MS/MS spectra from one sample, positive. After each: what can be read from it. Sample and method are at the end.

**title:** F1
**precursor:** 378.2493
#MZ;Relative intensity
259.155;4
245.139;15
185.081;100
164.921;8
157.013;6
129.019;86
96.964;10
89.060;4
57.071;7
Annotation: Likely Tributyl citrate, CCCCOC(=O)CC(O)(CC(=O)OCCCC)C(=O)OCCCC (C18H32O7, [M+NH4]+). Class: Carboxylic acids and derivatives. (p = 0.72). Observed at 5.8 min. Collision energy 27.5.
Peak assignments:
  259.155 C13H23O5+
  245.139 C12H21O5+
  185.081 C9H13O4+
  157.013 C6H5O5+
  129.019 C5H5O4+
  57.071 C4H9+
Structure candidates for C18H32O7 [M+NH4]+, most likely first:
  Tributyl citrate, CCCCOC(=O)CC(O)(CC(=O)OCCCC)C(=O)OCCCC 0.72
  tris(2-methylpropyl) 2-hydroxypropane-1,2,3-tricarboxylate, CC(C)COC(=O)CC(O)(CC(=O)OCC(C)C)C(=O)OCC(C)C 0.05
  dibutyl 2-(1-butylperoxyethenyl)-2-hydroxybutanedioate, C=C(OOCCCC)C(O)(CC(=O)OCCCC)C(=O)OCCCC 0.03
  other 0.20

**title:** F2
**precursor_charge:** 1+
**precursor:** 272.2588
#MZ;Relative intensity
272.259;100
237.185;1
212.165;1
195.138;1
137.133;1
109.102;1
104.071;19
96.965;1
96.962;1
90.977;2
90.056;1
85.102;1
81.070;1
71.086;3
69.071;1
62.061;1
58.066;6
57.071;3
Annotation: [M+H]+ of C16H33NO2; a weak lead is 2-(Dodecyldimethylammonio)acetate, CCCCCCCCCCCC[N+](C)(C)CC(=O)[O-] or something close to it. Class: Carboxylic acids and derivatives. (p = 0.69). Observed at 5.8 min. Collision energy 27.5.
Peak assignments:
  272.259 C16H34NO2+ precursor
  104.071 C4H10NO2+
  90.056 C3H8NO2+
  85.102 C6H13+
  81.070 C6H9+
  71.086 C5H11+
  58.066 C3H8N+
  57.071 C4H9+
Structure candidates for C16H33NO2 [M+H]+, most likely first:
  2-(Dodecyldimethylammonio)acetate, CCCCCCCCCCCC[N+](C)(C)CC(=O)[O-] 0.69
  other 0.31

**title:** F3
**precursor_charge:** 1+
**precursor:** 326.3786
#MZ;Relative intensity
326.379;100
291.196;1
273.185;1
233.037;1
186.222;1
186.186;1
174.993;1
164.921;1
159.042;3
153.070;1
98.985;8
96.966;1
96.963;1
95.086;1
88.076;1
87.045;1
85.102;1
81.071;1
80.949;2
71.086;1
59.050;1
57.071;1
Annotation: Best ion formula, uncertain: C22H48N+. Observed at 5.8 min. Collision energy 27.5.

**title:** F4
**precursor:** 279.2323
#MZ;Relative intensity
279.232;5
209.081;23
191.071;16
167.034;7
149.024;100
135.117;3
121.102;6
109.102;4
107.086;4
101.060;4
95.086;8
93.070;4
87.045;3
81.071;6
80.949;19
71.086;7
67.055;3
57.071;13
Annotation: The ion is C18H31O2+. Another ion of the same compound would help confirm this. Much of the strong signal is not assigned to this ion. The spectrum may be mixed. Observed at 5.8 min. Collision energy 27.5.

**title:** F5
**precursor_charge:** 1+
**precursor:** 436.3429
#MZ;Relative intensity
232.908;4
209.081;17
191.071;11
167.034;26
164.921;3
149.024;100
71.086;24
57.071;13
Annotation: [M+NH4]+ of C26H42O4; a weak lead is Diisononyl phthalate, CC(C)CCCCCCOC(=O)c1ccccc1C(=O)OCCCCCCC(C)C or something close to it. Class: Benzene and substituted derivatives. (p = 0.68). Observed at 5.8 min. Collision energy 27.5.
Peak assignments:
  209.081 C11H13O4+
  191.071 C11H11O3+
  167.034 C8H7O4+
  149.024 C8H5O3+
  71.086 C5H11+
  57.071 C4H9+
Structure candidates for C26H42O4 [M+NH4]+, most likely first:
  Diisononyl phthalate, CC(C)CCCCCCOC(=O)c1ccccc1C(=O)OCCCCCCC(C)C 0.27
  3-O-pentadecyl 1-O-propyl benzene-1,3-dicarboxylate, CCCCCCCCCCCCCCCOC(=O)c1cccc(C(=O)OCCC)c1 0.03
  Dinonyl phthalate, CCCCCCCCCOC(=O)c1ccccc1C(=O)OCCCCCCCCC 0.03
  Octyl decyl phthalate, CCCCCCCCCCOC(=O)c1ccccc1C(=O)OCCCCCCCC 0.03
  other 0.64

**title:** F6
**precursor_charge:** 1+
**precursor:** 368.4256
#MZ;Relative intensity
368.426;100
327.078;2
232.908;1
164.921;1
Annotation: Best ion formula, uncertain: C25H54N+. Observed at 5.8 min. Collision energy 27.5.

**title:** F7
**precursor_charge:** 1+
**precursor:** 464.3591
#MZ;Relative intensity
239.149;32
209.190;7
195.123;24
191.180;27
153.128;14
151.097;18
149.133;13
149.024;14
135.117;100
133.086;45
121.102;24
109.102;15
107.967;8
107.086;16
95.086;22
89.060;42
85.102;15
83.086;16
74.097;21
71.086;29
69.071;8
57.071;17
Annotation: Best ion formula, uncertain: C24H50NO7+. This spectrum alone may not be enough to confirm it. (p = 0.81). Observed at 5.8 min. Collision energy 27.5.
Peak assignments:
  239.149 C10H23O6+
  209.190 C14H25O+
  195.123 C8H19O5+
  191.180 C14H23+
  153.128 C10H17O+
  151.097 C6H15O4+
  149.024 C8H5O3+
  109.102 C8H13+
  107.086 C8H11+
  95.086 C7H11+
  85.102 C6H13+
  83.086 C6H11+
  71.086 C5H11+
  69.071 C5H9+
  57.071 C4H9+

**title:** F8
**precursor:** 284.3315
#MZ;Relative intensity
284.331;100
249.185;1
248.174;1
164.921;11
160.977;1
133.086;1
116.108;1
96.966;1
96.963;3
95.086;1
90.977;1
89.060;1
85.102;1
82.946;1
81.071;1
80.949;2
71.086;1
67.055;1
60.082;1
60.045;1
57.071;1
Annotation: Best ion formula, uncertain: C19H42N+. This spectrum alone may not be enough to confirm it. The spectrum may be mixed. Observed at 5.8 min. Collision energy 27.5.

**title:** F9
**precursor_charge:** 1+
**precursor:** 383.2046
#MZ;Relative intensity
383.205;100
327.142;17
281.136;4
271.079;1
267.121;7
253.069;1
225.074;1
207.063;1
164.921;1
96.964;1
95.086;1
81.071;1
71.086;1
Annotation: The ion is C18H32NaO7+. Observed at 5.8 min. Collision energy 27.5.

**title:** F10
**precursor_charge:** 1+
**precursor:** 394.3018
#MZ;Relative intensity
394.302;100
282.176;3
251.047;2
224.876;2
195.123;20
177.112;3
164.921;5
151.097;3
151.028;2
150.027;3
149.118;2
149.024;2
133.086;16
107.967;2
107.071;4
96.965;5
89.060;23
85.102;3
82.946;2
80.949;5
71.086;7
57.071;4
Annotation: [M+Na]+ of C22H42O4; best candidate, uncertain: Di(2-ethylhexyl) adipate, CCCCC(CC)COC(=O)CCCCC(=O)OCC(CC)CCCC. Class: Fatty Acyls. What was isolated is the M+1 isotope of that ion. (p = 0.62). Observed at 5.8 min. Collision energy 27.5.

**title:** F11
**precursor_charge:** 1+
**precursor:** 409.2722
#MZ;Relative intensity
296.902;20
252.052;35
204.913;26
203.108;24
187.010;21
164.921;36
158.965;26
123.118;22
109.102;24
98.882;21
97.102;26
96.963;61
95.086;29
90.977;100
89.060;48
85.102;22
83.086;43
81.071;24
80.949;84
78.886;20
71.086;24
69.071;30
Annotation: The ion is C22H42KO4+. Another ion of the same compound would help confirm this. Much of the strong signal is not assigned to this ion. Observed at 5.9 min. Collision energy 27.5.

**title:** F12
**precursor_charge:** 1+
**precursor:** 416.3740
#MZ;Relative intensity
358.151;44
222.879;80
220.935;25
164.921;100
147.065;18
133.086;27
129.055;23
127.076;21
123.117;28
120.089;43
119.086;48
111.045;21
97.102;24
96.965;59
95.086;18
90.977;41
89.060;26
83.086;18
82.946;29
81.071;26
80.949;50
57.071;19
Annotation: Best ion formula, uncertain: C24H50NO4+. Much of the strong signal is not assigned to this ion. Observed at 5.9 min. Collision energy 27.5.

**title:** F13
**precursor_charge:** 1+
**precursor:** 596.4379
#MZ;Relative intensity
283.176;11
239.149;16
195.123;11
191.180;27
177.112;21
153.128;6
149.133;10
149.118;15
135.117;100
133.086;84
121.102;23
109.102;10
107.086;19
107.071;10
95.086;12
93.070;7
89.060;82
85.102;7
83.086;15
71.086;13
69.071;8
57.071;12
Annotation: Best ion formula, uncertain: C30H62NO10+. (p = 0.52). Observed at 5.9 min. Collision energy 27.5.
Peak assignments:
  283.176 C12H27O7+
  239.149 C10H23O6+
  195.123 C8H19O5+
  191.180 C14H23+
  177.112 C8H17O4+
  153.128 C10H17O+
  133.086 C6H13O3+
  109.102 C8H13+
  107.086 C8H11+
  107.071 C4H11O3+
  95.086 C7H11+
  93.070 C7H9+
  89.060 C4H9O2+
  85.102 C6H13+
  83.086 C6H11+
  71.086 C5H11+
  69.071 C5H9+
  57.071 C4H9+

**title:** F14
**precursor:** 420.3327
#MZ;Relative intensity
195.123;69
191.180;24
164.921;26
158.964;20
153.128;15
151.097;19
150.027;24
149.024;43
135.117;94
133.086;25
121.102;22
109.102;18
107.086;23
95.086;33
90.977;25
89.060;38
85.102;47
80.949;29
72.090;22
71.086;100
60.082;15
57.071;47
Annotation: [M+NH4]+ of C22H42O6; best candidate, uncertain: Triethylene glycol bis(2-ethylhexanoate), CCCCC(CC)C(=O)OCCOCCOCCOC(=O)C(CC)CCCC. This spectrum alone may not be enough to confirm it. (p = 0.60) The spectrum may be mixed. Observed at 5.9 min. Collision energy 27.5.
Peak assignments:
  195.123 C8H19O5+
  191.180 C14H23+
  153.128 C10H17O+
  151.097 C6H15O4+
  109.102 C8H13+
  107.086 C8H11+
  95.086 C7H11+
  85.102 C6H13+
  71.086 C5H11+
  57.071 C4H9+
Structure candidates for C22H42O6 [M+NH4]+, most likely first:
  Triethylene glycol bis(2-ethylhexanoate), CCCCC(CC)C(=O)OCCOCCOCCOC(=O)C(CC)CCCC 0.60
  other 0.40

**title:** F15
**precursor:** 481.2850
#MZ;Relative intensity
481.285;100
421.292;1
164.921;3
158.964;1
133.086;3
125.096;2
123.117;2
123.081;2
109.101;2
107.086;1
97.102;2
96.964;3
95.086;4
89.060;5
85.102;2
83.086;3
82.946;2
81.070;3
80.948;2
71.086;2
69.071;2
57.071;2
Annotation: Best ion formula, uncertain: C28H43NaO3P+. Another ion of the same compound would help confirm this. Observed at 5.9 min. Collision energy 27.5.

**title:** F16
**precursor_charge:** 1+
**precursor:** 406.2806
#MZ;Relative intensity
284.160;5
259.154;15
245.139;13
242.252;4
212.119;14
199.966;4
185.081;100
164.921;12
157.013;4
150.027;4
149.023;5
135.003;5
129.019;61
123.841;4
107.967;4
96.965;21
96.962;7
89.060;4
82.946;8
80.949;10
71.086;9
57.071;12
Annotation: [M+NH4]+ of C20H36O7; a weak lead is CCCCCCOC(=O)C(O)(CC(=O)OCCCC)CC(=O)OCCCC or something close to it. Class: Carboxylic acids and derivatives. (p = 0.52). Observed at 5.9 min. Collision energy 27.5.
Peak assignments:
  259.154 C13H23O5+
  245.139 C12H21O5+
  185.081 C9H13O4+
  157.013 C6H5O5+
  149.023 C8H5O3+
  129.019 C5H5O4+
  89.060 C4H9O2+
  71.086 C5H11+
  57.071 C4H9+
Structure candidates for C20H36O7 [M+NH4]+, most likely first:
  CCCCCCOC(=O)C(O)(CC(=O)OCCCC)CC(=O)OCCCC 0.41
  CCCCCCOC(=O)CC(O)(CC(=O)OCCCC)C(=O)OCCCC (in silico) 0.07
  other 0.52

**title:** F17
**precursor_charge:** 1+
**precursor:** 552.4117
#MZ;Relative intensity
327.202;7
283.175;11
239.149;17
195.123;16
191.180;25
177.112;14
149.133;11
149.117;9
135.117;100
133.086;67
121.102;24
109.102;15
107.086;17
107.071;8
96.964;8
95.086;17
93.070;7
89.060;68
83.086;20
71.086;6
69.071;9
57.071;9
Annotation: Best ion formula, uncertain: C28H58NO9+. (p = 0.64). Observed at 5.9 min. Collision energy 27.5.
Peak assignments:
  327.202 C14H31O8+
  239.149 C10H23O6+
  195.123 C8H19O5+
  191.180 C14H23+
  177.112 C8H17O4+
  133.086 C6H13O3+
  109.102 C8H13+
  107.086 C8H11+
  107.071 C4H11O3+
  95.086 C7H11+
  93.070 C7H9+
  89.060 C4H9O2+
  83.086 C6H11+
  71.086 C5H11+
  69.071 C5H9+
  57.071 C4H9+

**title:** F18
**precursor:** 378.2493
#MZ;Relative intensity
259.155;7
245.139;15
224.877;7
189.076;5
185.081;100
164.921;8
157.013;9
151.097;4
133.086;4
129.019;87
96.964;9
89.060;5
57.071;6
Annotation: Likely Tributyl citrate, CCCCOC(=O)CC(O)(CC(=O)OCCCC)C(=O)OCCCC (C18H32O7, [M+NH4]+). Class: Carboxylic acids and derivatives. (p = 0.72). Observed at 5.9 min. Collision energy 27.5.
Peak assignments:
  259.155 C13H23O5+
  245.139 C12H21O5+
  189.076 C8H13O5+
  185.081 C9H13O4+
  157.013 C6H5O5+
  151.097 C6H15O4+
  129.019 C5H5O4+
  89.060 C4H9O2+
  57.071 C4H9+
Structure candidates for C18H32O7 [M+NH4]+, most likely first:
  Tributyl citrate, CCCCOC(=O)CC(O)(CC(=O)OCCCC)C(=O)OCCCC 0.72
  tris(2-methylpropyl) 2-hydroxypropane-1,2,3-tricarboxylate, CC(C)COC(=O)CC(O)(CC(=O)OCC(C)C)C(=O)OCC(C)C 0.05
  dibutyl 2-(1-butylperoxyethenyl)-2-hydroxybutanedioate, C=C(OOCCCC)C(O)(CC(=O)OCCCC)C(=O)OCCCC 0.03
  other 0.20

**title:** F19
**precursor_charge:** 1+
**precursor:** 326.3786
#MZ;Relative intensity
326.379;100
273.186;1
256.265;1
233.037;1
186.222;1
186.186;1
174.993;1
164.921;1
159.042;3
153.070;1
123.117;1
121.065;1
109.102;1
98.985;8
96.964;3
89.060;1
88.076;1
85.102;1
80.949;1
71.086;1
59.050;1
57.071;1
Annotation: Best ion formula, uncertain: C22H48N+. Observed at 5.9 min. Collision energy 27.5.

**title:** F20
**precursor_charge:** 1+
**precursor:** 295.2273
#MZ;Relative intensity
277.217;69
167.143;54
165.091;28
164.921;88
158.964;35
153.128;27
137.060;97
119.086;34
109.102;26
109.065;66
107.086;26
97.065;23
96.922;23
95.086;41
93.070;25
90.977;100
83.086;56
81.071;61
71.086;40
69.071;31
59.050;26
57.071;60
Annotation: The ion is C18H31O3+. (p = 0.99). Observed at 5.9 min. Collision energy 27.5.
Peak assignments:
  277.217 C18H29O2+ (loss of H2O)
  167.143 C11H19O+
  165.091 C10H13O2+
  153.128 C10H17O+
  137.060 C8H9O2+
  119.086 C9H11+
  109.102 C8H13+
  109.065 C7H9O+
  107.086 C8H11+
  97.065 C6H9O+
  95.086 C7H11+
  93.070 C7H9+
  83.086 C6H11+
  81.071 C6H9+
  71.086 C5H11+
  69.071 C5H9+
  59.050 C3H7O+
  57.071 C4H9+

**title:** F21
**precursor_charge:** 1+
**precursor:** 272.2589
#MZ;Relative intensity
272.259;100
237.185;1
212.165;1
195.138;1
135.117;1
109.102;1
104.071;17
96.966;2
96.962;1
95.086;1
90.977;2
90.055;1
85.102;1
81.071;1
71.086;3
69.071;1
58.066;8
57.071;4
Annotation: [M+H]+ of C16H33NO2; a weak lead is 2-(Dodecyldimethylammonio)acetate, CCCCCCCCCCCC[N+](C)(C)CC(=O)[O-] or something close to it. Class: Carboxylic acids and derivatives. (p = 0.69). Observed at 5.9 min. Collision energy 27.5.
Peak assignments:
  272.259 C16H34NO2+ precursor
  109.102 C8H13+
  104.071 C4H10NO2+
  95.086 C7H11+
  85.102 C6H13+
  81.071 C6H9+
  71.086 C5H11+
  58.066 C3H8N+
  57.071 C4H9+
Structure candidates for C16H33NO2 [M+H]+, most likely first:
  2-(Dodecyldimethylammonio)acetate, CCCCCCCCCCCC[N+](C)(C)CC(=O)[O-] 0.69
  other 0.31

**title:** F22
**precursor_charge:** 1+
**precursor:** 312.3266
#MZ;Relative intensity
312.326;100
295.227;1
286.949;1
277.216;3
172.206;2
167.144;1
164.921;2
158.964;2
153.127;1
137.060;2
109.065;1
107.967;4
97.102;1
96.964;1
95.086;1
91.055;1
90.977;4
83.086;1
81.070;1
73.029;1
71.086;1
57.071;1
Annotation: Best ion formula, uncertain: C20H42NO+. This spectrum alone may not be enough to confirm it. The spectrum may be mixed. Observed at 6.0 min. Collision energy 27.5.

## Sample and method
Species: Homo sapiens
Mass spectrometer: Thermo Q Exactive Orbitrap
Preparation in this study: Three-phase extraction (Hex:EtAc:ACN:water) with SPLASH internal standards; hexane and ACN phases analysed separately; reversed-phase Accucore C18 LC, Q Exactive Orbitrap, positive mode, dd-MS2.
This injection: material: adipose tissue; clinical group: healthy; extract: hexane phase (neutral lipids); extraction phase: HEX; sample source: Abdominal WAT
Data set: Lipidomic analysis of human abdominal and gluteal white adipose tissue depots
